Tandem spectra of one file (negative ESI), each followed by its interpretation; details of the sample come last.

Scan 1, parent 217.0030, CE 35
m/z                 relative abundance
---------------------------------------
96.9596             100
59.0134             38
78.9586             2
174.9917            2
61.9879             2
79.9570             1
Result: Reads as inorganic or metal-containing ion. This scan alone may not settle the call. Confidence 0.78. Retention time: 556 s.

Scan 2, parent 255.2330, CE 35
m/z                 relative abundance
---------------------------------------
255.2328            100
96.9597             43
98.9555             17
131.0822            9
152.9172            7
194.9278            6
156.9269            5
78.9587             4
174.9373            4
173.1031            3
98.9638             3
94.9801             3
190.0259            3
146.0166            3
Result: Best ion formula, uncertain: C16H31O2-. Retention time: 558 s.

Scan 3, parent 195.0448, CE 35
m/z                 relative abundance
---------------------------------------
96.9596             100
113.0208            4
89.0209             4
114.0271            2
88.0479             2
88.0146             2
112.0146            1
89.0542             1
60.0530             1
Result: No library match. Formula candidates: C5H11N2O4S- 0.14. The spectrum may be mixed. Retention time: 558 s.

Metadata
Source: Homo sapiens
MS platform: Thermo Orbitrap Fusion Lumos Tribrid
Treatment: CD19 CAR T cell therapy
Clinical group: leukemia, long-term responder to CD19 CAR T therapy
Method: HILIC negative
Material: bone marrow serum
Time: day 28 after CAR T infusion
Run details: outcome: Long-term responders
Project: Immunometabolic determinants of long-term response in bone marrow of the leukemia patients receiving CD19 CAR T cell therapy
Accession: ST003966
